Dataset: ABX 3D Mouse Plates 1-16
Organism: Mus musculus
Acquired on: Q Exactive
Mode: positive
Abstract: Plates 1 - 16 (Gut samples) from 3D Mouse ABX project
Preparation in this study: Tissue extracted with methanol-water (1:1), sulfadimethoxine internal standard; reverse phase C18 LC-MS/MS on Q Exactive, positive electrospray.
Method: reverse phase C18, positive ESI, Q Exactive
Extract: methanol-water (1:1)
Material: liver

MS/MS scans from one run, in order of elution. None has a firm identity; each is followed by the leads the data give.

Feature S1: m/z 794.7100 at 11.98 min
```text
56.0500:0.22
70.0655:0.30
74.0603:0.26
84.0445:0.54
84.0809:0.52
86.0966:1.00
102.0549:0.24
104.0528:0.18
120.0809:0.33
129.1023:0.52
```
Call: Small ions: 129.1023 C6H13N2O+, 120.0809 C8H10N+, 102.0549 C4H8NO2+, 86.0966 C5H12N+, 84.0809 C5H10N+, 84.0445 C4H6NO+, 74.0603 C3H8NO+, 70.0655 C4H8N+, 56.0500 C3H6N+. Possible markers: 120.0809 (phenylalanine immonium), 86.0966 (leucine or isoleucine immonium), 84.0809 (lysine or pipecolate immonium).

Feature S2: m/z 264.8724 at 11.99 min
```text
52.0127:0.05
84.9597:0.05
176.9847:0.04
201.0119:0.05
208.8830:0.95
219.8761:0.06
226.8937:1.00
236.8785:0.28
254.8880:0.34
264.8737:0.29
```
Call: Reads as inorganic or metal-containing ion. Confidence 0.80.

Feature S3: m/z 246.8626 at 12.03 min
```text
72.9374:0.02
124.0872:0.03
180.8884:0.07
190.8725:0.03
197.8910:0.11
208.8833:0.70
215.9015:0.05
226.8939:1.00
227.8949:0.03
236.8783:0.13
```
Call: Reads as inorganic or metal-containing ion. Confidence 0.80.

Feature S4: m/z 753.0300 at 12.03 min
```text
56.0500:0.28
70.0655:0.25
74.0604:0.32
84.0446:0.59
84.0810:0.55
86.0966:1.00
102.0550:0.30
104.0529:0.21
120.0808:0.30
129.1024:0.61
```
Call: Small ions: 129.1024 C6H13N2O+, 120.0808 C8H10N+, 102.0550 C4H8NO2+, 86.0966 C5H12N+, 84.0810 C5H10N+, 84.0446 C4H6NO+, 74.0604 C3H8NO+, 70.0655 C4H8N+, 56.0500 C3H6N+. Possible markers: 120.0808 (phenylalanine immonium), 86.0966 (leucine or isoleucine immonium), 84.0810 (lysine or pipecolate immonium).

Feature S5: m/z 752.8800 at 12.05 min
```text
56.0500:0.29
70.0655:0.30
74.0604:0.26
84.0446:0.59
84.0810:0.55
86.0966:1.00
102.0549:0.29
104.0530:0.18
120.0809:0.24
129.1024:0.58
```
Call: Small ions: 129.1024 C6H13N2O+, 120.0809 C8H10N+, 102.0549 C4H8NO2+, 86.0966 C5H12N+, 84.0810 C5H10N+, 84.0446 C4H6NO+, 74.0604 C3H8NO+, 70.0655 C4H8N+, 56.0500 C3H6N+. Possible markers: 120.0809 (phenylalanine immonium), 86.0966 (leucine or isoleucine immonium), 84.0810 (lysine or pipecolate immonium).

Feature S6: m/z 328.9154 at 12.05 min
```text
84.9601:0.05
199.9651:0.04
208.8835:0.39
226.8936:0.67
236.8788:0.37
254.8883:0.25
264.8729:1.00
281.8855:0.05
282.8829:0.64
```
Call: Reads as inorganic or metal-containing ion. Confidence 0.80.

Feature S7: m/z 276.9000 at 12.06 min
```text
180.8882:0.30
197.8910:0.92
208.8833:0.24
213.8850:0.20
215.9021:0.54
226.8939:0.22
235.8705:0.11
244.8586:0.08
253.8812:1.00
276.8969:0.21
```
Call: Reads as inorganic or metal-containing ion. Confidence 0.80.

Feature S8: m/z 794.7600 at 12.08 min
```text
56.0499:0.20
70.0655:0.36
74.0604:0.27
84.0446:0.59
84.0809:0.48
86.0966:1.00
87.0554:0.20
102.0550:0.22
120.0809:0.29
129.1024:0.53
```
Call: Small ions: 129.1024 C6H13N2O+, 120.0809 C8H10N+, 102.0550 C4H8NO2+, 87.0554 C3H7N2O+, 86.0966 C5H12N+, 84.0809 C5H10N+, 84.0446 C4H6NO+, 74.0604 C3H8NO+, 70.0655 C4H8N+, 56.0499 C3H6N+. Possible markers: 120.0809 (phenylalanine immonium), 86.0966 (leucine or isoleucine immonium), 84.0809 (lysine or pipecolate immonium).

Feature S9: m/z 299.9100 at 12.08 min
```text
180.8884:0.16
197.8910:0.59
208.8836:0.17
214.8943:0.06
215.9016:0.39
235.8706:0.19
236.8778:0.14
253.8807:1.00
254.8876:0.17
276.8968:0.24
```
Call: Reads as inorganic or metal-containing ion. Confidence 0.80.

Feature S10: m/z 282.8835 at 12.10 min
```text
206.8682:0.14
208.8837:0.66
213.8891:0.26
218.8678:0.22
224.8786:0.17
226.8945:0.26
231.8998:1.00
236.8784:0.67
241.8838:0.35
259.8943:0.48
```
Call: Reads as inorganic or metal-containing ion. Confidence 0.80.

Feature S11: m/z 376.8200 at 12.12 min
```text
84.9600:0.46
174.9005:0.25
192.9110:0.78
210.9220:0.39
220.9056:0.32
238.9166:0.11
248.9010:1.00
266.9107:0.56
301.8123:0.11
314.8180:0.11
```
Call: Reads as inorganic or metal-containing ion. Confidence 0.80.

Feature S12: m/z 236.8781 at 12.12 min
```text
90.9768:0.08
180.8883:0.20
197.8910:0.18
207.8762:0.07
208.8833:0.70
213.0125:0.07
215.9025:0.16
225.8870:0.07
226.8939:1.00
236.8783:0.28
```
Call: Reads as inorganic or metal-containing ion. Confidence 0.80.

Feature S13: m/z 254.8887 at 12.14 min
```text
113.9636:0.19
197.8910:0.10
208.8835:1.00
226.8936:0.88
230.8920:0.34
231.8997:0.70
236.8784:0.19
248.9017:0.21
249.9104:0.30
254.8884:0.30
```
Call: Reads as inorganic or metal-containing ion. Confidence 0.80.

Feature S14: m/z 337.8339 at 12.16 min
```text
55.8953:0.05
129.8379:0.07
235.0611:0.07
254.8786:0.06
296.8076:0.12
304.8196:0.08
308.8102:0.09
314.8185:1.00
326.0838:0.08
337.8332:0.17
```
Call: Reads as inorganic or metal-containing ion. This scan alone may not settle the call. Confidence 0.78.

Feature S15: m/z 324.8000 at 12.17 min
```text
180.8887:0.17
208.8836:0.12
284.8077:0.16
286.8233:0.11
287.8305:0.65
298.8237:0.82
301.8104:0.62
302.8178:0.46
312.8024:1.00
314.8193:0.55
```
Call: Reads as inorganic or metal-containing ion. Confidence 0.80.

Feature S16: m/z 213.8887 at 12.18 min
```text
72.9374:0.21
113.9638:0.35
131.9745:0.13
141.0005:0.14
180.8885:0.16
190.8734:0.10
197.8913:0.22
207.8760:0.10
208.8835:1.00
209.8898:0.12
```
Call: Reads as inorganic or metal-containing ion. Confidence 0.80.

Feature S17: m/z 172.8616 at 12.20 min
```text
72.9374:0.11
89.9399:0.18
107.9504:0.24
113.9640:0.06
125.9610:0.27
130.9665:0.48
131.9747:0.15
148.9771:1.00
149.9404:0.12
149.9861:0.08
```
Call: Reads as inorganic or metal-containing ion. Confidence 0.80.

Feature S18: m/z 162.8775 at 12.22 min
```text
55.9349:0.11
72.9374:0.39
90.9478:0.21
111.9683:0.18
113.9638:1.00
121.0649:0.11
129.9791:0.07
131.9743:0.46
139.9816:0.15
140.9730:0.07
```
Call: Reads as inorganic or metal-containing ion. Confidence 0.80.

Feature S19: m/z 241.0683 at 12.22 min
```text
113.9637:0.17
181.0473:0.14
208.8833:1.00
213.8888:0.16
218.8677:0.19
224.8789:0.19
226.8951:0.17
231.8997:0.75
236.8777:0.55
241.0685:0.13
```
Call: The ion is C9H14NaO6+. Some main peaks are unassigned, so the spectrum may be mixed.

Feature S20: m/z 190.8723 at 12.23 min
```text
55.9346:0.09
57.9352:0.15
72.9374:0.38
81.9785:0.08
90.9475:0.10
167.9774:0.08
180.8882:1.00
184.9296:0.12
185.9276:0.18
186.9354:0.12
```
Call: Reads as inorganic or metal-containing ion. Confidence 0.80.

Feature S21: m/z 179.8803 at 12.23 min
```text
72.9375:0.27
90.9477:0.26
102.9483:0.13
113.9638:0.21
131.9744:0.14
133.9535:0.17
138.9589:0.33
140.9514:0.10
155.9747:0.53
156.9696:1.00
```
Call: Reads as inorganic or metal-containing ion. Confidence 0.80.

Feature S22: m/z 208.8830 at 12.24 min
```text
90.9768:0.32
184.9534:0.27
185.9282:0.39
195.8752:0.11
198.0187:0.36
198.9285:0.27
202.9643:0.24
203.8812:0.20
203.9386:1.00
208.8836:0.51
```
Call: Reads as inorganic or metal-containing ion. Confidence 0.80.

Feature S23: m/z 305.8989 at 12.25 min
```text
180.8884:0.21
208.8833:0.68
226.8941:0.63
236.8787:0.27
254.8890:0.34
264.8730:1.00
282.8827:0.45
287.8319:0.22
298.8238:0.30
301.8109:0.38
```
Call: Reads as inorganic or metal-containing ion. Confidence 0.80.

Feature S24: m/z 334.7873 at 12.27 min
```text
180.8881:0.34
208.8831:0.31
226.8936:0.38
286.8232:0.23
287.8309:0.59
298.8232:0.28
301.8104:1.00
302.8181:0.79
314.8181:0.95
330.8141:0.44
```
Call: Reads as inorganic or metal-containing ion. Confidence 0.80.

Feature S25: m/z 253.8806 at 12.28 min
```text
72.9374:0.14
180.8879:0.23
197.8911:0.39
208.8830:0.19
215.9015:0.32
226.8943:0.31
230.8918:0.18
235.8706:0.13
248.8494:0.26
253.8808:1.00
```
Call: Reads as inorganic or metal-containing ion. Confidence 0.80.

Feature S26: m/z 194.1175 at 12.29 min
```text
58.0656:0.19 C3H8N+
72.9376:0.02
107.0492:0.05 C7H7O+ (loss of C4H9NO)
113.9636:0.05
135.0441:0.72 C8H7O2+ (loss of C3H9N)
141.9699:0.02
170.9143:0.10
170.9736:0.03
188.9247:0.34
194.1176:1.00 precursor
```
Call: Tentatively (4-carboxyphenyl)methyl-trimethylazanium, C[N+](C)(C)Cc1ccc(C(=O)O)cc1 or a related isomer (C11H16NO2, [M]+). Class: Benzene and substituted derivatives. Confidence 0.51.
Structure candidates for C11H16NO2 [M]+, most likely first: (4-carboxyphenyl)methyl-trimethylazanium, C[N+](C)(C)Cc1ccc(C(=O)O)cc1 0.39 | (3-carboxyphenyl)methyl-trimethylazanium, C[N+](C)(C)Cc1cccc(C(=O)O)c1 0.03 | something else 0.58

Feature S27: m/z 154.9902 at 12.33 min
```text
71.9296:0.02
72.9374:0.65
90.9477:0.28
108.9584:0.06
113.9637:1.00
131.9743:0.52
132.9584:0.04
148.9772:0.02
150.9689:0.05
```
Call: Reads as inorganic or metal-containing ion. Confidence 0.80.

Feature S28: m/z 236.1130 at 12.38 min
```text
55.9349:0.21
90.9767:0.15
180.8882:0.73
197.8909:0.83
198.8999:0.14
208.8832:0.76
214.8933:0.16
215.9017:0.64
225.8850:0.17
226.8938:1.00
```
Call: Reads as inorganic or metal-containing ion. Confidence 0.80.

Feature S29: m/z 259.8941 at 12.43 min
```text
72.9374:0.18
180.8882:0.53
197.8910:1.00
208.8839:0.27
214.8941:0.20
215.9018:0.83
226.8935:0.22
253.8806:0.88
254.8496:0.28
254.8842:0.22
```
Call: Reads as inorganic or metal-containing ion. Confidence 0.80.

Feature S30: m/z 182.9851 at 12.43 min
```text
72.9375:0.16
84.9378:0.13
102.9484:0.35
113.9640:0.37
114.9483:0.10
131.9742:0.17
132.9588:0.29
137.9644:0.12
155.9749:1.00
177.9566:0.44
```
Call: Reads as inorganic or metal-containing ion. Confidence 0.80.

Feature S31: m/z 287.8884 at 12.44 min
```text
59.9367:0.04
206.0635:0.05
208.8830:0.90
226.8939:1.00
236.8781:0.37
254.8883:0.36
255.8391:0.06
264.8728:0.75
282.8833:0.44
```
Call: Reads as inorganic or metal-containing ion. Confidence 0.80.

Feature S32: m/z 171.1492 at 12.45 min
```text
72.0447:0.66 C3H6NO+ (loss of C6H13N)
83.0857:0.19 C6H11+ (loss of C3H8N2O)
89.0710:0.99 C3H9N2O+ (loss of C6H10)
89.9398:0.09
107.9503:0.16
125.9615:0.13
130.9665:0.30
141.9705:0.08
148.9771:0.58
171.1494:1.00 precursor
```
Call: Tentatively 3-Cyclohexyl-1,1-dimethylurea, CN(C)C(=O)NC1CCCCC1 or a related isomer (C9H18N2O, [M+H]+). Confidence 0.65.
Structure candidates for C9H18N2O [M+H]+, most likely first: 3-Cyclohexyl-1,1-dimethylurea, CN(C)C(=O)NC1CCCCC1 0.30 | something else 0.70

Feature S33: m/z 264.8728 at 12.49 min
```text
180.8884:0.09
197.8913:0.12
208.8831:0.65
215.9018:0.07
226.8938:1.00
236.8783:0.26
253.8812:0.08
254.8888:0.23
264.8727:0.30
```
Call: Reads as inorganic or metal-containing ion. Confidence 0.80.
